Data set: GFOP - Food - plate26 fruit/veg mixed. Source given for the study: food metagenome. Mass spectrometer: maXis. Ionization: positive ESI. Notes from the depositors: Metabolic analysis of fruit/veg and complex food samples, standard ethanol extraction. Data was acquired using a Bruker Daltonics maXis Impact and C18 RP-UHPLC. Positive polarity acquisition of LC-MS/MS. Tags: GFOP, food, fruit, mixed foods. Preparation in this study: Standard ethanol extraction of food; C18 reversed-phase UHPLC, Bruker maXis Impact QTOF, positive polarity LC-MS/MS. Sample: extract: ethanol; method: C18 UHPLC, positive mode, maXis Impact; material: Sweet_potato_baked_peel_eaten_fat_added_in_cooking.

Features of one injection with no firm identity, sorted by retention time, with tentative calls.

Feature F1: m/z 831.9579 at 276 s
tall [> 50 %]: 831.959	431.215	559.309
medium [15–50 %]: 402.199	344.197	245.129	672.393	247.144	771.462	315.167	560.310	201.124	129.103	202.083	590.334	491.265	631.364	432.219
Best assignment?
Fragments with one fitting formula: 129.103 C6H13N2O+. Formula: undetermined. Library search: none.

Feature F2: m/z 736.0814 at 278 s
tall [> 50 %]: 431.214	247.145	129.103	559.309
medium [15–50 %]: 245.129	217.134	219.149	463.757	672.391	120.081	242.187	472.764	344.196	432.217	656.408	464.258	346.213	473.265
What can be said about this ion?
Fragments with one fitting formula: 129.103 C6H13N2O+, 120.081 C8H10N+. Possible markers: 120.081 (phenylalanine immonium). Formula: undetermined. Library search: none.

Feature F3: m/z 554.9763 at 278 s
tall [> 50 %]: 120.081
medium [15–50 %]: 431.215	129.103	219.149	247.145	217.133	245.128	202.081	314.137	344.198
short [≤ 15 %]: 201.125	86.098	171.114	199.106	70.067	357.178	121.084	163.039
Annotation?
Fragments with one fitting formula: 129.103 C6H13N2O+, 120.081 C8H10N+. Possible markers: 120.081 (phenylalanine immonium). Formula: undetermined. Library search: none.

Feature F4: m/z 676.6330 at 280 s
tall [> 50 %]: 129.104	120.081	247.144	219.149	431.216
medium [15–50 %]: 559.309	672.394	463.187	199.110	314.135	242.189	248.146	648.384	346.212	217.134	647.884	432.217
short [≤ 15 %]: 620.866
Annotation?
Fragments with one fitting formula: 129.104 C6H13N2O+, 120.081 C8H10N+. Possible markers: 120.081 (phenylalanine immonium). Formula: undetermined. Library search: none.

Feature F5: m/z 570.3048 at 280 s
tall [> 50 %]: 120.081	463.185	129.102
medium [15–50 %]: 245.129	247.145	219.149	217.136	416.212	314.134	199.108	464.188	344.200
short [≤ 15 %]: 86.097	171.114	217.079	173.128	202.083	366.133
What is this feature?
Fragments with one fitting formula: 120.081 C8H10N+, 86.097 C5H12N+. Possible markers: 120.081 (phenylalanine immonium). Formula: undetermined. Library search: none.

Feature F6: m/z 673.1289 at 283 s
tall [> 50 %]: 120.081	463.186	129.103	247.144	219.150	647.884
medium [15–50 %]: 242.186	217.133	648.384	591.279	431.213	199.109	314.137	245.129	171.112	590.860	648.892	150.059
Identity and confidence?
Fragments with one fitting formula: 129.103 C6H13N2O+, 120.081 C8H10N+. Possible markers: 120.081 (phenylalanine immonium). Formula: undetermined. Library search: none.

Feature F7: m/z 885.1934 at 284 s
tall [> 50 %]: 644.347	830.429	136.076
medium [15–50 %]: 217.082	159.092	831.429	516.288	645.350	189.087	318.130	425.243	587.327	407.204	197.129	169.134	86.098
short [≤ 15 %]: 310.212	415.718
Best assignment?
Fragments with one fitting formula: 159.092 C10H11N2+. Possible markers: 159.092 (tryptophan immonium). Formula: undetermined. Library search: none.

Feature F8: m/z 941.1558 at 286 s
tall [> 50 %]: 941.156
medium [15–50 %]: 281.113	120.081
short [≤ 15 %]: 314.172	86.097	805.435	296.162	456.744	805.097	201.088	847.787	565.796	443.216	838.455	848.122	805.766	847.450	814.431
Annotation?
Fragments with one fitting formula: 120.081 C8H10N+, 86.097 C5H12N+. Possible markers: 120.081 (phenylalanine immonium), 86.097 (leucine or isoleucine immonium). Formula: undetermined. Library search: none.
